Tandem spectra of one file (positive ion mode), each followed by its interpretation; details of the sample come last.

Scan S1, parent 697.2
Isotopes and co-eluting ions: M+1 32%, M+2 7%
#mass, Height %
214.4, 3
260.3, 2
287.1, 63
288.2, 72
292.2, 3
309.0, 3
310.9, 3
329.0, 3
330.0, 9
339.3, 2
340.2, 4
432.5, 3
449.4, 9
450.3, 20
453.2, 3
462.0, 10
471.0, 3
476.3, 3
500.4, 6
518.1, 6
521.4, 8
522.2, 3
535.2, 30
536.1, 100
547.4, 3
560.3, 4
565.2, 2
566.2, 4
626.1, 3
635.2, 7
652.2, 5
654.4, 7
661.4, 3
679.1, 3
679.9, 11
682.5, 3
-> Composition C30H33O19+; not identified further. This scan alone may not settle the call. Retention 39.3 min. CE 35.

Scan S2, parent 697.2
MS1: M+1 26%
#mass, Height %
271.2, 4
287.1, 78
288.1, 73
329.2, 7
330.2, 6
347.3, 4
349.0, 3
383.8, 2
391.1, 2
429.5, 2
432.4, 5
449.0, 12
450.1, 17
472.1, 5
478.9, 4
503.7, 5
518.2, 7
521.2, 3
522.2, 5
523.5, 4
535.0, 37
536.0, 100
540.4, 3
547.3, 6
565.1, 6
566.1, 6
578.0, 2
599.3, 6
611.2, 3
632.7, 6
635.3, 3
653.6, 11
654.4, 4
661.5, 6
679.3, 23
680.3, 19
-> Composition C30H33O19+; not identified further. This scan alone may not settle the call. Retention 39.4 min. CE 35.

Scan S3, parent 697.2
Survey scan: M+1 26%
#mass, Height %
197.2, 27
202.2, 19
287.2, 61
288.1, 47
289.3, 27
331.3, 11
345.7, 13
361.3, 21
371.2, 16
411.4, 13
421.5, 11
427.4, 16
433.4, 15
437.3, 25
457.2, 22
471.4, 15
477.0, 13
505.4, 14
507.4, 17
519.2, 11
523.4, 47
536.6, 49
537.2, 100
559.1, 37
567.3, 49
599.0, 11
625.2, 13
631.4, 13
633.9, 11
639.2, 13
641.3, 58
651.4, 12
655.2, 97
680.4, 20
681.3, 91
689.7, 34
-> Composition C30H33O19+; not identified further. This scan alone may not settle the call. Retention 39.4 min. CE 35.

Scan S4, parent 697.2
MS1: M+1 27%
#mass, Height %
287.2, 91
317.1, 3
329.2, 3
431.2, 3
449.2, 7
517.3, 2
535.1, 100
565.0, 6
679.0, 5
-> Likely formula C30H32O19 ([M+H]+, ion C30H33O19+). This scan alone may not settle the call. Retention 39.4 min. CE 35.
Possible structures for C30H33O19 [M]+ (probability): Cyanidin 3-(6''-malonylglucoside)-5-glucoside, O=C(O)CC(=O)OCC1OC(Oc2cc3c(OC4OC(CO)C(O)C(O)C4O)cc(O)cc3[o+]c2-c2ccc(O)c(O)c2)C(O)C(O)C1O 10% | not listed 90%

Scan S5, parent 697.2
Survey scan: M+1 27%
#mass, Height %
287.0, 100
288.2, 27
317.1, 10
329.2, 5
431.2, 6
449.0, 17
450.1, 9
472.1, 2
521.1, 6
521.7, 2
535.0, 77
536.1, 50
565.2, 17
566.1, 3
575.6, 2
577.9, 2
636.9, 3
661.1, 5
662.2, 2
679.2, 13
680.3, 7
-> Composition C30H33O19+; not identified further. This scan alone may not settle the call. Retention 39.4 min. CE 35.

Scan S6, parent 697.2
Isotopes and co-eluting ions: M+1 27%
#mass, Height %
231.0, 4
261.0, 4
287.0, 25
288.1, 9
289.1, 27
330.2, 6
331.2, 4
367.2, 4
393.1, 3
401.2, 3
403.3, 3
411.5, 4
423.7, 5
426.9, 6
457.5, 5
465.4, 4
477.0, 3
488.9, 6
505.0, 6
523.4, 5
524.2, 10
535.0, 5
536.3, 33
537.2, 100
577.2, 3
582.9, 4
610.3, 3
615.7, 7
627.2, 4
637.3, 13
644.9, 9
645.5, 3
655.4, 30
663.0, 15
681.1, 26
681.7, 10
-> Composition C30H33O19+; not identified further. This scan alone may not settle the call. Retention 39.4 min. CE 35.

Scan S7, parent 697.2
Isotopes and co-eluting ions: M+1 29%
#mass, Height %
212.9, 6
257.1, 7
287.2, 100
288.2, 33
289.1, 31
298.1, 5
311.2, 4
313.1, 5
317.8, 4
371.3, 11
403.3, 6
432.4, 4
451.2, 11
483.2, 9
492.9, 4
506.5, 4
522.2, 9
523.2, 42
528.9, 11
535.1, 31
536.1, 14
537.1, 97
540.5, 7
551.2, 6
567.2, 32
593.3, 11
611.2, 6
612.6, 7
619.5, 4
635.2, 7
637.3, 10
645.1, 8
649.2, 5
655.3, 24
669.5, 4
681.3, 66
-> Composition C30H33O19+; not identified further. This scan alone may not settle the call. Retention 39.4 min. CE 35.

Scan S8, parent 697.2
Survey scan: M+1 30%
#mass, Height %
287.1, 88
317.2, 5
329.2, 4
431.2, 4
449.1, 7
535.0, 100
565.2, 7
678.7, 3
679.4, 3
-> Composition C30H33O19+; not identified further. This scan alone may not settle the call. Retention 39.5 min. CE 35.

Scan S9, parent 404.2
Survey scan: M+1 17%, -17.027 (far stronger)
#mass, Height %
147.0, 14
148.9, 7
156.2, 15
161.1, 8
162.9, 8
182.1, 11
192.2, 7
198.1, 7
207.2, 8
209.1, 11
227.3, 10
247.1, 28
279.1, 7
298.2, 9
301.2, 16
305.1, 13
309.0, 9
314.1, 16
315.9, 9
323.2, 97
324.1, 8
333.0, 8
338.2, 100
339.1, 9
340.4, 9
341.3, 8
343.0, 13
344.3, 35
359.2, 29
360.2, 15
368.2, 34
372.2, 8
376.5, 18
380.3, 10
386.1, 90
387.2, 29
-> Best ion formula, uncertain: C19H34NO8+. This spectrum alone may not be enough to confirm it. Retention 39.6 min. CE 35.

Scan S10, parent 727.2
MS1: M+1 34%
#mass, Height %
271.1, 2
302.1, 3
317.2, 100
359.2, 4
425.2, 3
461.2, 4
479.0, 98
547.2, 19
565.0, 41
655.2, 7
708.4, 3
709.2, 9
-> Best ion formula, uncertain: C31H35O20+. This scan alone may not settle the call. Retention 39.6 min. CE 35.

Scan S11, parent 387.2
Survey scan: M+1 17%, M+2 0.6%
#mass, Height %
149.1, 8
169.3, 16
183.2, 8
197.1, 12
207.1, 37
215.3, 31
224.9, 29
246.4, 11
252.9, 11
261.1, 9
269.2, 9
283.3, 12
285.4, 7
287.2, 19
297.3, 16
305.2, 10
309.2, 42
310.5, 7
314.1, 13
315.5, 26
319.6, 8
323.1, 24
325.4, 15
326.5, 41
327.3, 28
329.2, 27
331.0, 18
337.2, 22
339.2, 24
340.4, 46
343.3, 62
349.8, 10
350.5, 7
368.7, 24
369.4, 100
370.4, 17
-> Best ion formula, uncertain: C19H31O8+. This spectrum alone may not be enough to confirm it. Retention 39.7 min. CE 35.

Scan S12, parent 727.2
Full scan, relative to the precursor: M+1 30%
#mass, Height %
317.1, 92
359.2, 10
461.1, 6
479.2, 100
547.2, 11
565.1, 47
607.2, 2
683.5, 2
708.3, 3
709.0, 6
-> Best ion formula, uncertain: C31H35O20+. This scan alone may not settle the call. Retention 39.7 min. CE 35.

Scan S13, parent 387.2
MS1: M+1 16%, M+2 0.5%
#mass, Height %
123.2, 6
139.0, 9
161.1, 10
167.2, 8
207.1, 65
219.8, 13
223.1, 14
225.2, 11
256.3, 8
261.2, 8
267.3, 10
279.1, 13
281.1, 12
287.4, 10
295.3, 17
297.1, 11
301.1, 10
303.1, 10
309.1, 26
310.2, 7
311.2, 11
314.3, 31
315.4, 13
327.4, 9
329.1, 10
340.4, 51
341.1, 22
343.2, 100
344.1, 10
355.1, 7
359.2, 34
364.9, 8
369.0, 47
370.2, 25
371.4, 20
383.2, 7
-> Best ion formula, uncertain: C19H31O8+. This spectrum alone may not be enough to confirm it. Retention 39.7 min. CE 35.

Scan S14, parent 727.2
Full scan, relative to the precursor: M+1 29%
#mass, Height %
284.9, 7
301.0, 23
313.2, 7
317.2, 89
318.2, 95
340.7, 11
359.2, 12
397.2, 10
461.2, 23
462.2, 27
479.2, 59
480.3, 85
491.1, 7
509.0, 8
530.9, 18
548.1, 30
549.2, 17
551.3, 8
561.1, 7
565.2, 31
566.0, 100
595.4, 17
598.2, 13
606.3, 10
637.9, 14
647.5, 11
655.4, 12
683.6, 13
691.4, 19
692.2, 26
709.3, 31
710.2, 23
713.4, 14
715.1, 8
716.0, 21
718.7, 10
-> Best ion formula, uncertain: C31H35O20+. This scan alone may not settle the call. Retention 39.7 min. CE 35.

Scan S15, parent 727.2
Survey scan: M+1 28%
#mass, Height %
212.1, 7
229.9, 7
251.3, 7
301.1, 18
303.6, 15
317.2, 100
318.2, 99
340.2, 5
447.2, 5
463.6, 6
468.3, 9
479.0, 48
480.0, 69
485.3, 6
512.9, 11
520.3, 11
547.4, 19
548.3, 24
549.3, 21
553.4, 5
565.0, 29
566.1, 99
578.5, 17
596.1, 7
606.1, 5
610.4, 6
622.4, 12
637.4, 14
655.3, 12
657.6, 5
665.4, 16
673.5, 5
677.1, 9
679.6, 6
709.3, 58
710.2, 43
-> Best ion formula, uncertain: C31H35O20+. This scan alone may not settle the call. Retention 39.8 min. CE 35.

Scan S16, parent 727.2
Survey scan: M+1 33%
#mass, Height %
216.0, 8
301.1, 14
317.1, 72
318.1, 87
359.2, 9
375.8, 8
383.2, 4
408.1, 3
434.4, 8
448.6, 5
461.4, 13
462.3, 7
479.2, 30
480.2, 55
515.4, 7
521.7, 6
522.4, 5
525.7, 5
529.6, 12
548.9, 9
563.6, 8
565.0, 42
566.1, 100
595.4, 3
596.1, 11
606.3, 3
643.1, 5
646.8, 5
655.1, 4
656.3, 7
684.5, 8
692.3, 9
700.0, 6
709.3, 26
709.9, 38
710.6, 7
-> Best ion formula, uncertain: C31H35O20+. This scan alone may not settle the call. Retention 39.8 min. CE 35.

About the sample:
Listed for the study as a whole: Petroselinum crispum, blank sample
Acquired on: LTQ-FT (Thermo Fisher Scientific)
Run details: tissue: shoot; treatment: greenhouse grown, 15N labeled; cultivar: Paramount; organism: Petroselinum crispum
Data set: LC-MS analysis of parsley
Repository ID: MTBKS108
